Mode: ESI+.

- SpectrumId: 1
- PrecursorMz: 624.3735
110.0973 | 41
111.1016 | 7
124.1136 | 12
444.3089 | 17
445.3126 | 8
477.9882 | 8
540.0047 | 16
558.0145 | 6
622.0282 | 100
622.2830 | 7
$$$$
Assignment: Losses from the precursor: C6H12O6 to 444.3089. By mass alone: 110.0973 C7H12N+. Retention 3.2 min.

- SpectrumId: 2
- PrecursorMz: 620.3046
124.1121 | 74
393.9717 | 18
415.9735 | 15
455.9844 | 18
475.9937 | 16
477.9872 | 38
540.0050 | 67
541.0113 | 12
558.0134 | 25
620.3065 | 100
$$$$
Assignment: Not annotated. Retention 3.3 min.

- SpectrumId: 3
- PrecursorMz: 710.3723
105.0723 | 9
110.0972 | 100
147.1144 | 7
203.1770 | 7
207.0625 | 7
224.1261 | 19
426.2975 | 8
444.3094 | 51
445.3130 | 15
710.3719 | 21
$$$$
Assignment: By mass alone: 110.0972 C7H12N+. Retention 3.3 min.

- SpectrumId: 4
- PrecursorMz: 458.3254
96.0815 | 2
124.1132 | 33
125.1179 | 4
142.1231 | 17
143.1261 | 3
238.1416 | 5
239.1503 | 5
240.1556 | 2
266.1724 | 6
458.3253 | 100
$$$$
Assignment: By mass alone: 142.1231 C8H16NO+, 96.0815 C6H10N+. Retention 3.3 min.

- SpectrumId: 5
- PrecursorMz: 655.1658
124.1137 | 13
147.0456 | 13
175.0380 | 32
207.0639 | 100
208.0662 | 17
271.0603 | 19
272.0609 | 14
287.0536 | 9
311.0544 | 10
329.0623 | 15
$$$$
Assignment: Ion formula probably C32H31O15+. A better scan would help confirm this. Retention 3.3 min.

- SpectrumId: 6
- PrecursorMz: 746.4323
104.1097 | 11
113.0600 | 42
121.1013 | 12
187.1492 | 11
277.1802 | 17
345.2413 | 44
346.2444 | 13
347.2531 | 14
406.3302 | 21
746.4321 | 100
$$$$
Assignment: By mass alone: 121.1013 C9H13+, 113.0600 C6H9O2+. Retention 3.4 min.

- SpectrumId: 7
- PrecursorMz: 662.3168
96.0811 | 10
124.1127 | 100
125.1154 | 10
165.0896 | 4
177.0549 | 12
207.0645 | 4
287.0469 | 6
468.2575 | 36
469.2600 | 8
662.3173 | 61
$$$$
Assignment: By mass alone: 96.0811 C6H10N+. Retention 3.5 min.

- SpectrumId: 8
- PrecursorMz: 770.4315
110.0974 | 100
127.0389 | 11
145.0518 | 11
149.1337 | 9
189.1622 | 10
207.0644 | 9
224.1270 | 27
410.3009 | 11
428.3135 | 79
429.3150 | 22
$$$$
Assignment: By mass alone: 110.0974 C7H12N+. Retention 3.5 min.

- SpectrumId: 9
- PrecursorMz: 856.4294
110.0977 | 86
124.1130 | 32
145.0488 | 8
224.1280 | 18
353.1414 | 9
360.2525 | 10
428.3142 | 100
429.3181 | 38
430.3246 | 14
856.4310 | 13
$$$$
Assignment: No confident match or formula. Retention 3.6 min.

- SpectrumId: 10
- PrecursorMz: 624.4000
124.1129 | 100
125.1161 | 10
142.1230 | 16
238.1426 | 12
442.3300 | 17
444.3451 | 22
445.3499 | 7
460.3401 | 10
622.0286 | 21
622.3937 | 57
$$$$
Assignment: By mass alone: 142.1230 C8H16NO+. Retention 3.7 min.

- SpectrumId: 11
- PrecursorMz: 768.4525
96.0809 | 8 [C6H10N+]
124.1129 | 100
125.1150 | 10
145.0475 | 6
426.3347 | 40
427.3380 | 14
428.3475 | 20
444.3425 | 14
445.3466 | 6
768.4514 | 24 [precursor]
$$$$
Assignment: A weak lead: Hex2Cer 28:6;O2, C40H65NO13, [M+H]+. Retention 4.1 min.

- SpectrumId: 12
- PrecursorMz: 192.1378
91.0560 | 14
100.0787 | 5
119.0497 | 100 [C8H7O+]
120.0539 | 13
160.0496 | 5
192.1381 | 35 [precursor]
$$$$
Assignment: Ion formula C12H18NO+; adduct and structure open. Class: Benzene and substituted derivatives. A better scan would help confirm this. Retention 4.1 min.

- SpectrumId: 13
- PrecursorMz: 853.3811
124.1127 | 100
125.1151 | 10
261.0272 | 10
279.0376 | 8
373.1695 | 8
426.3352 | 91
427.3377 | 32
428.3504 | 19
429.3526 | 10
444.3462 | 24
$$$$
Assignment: No annotation. Retention 4.1 min.

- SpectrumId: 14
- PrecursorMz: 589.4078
145.0292 | 11 [C9H5O2+]
177.0538 | 100 [C10H9O3+]
178.0575 | 15
195.0627 | 5
313.2744 | 5 [C19H37O3+]
587.4468 | 5
589.4063 | 7 [precursor]
$$$$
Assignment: C35H57O7+; most likely C35H56O7 as [M+H]+. No structure assigned. Retention 8.1 min.
Structure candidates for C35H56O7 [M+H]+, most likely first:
  COc1cc(C=CC(=O)OCC2COC(=O)CCCCCCCCCCCCCCCCCCCCCO2)ccc1O: 40%
  something else: 60%

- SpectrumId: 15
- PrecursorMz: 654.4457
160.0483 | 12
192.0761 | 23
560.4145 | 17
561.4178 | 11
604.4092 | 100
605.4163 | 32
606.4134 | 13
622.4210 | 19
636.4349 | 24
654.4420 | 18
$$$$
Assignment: Candidate ion formulas, none certain: C38H60N3O6+, score 0.45. Losses from the precursor: H2O to 636.4349, CH4O to 622.4210. Retention 8.3 min.

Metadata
Organism: Capsicum annuum
MS platform: maXis
Study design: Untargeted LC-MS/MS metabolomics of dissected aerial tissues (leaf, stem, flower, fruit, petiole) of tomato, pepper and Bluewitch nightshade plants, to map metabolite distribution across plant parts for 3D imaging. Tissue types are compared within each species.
Method: maXis QTOF, C18, positive mode
Material: stem
Dataset: 3D Nightshade MaXis
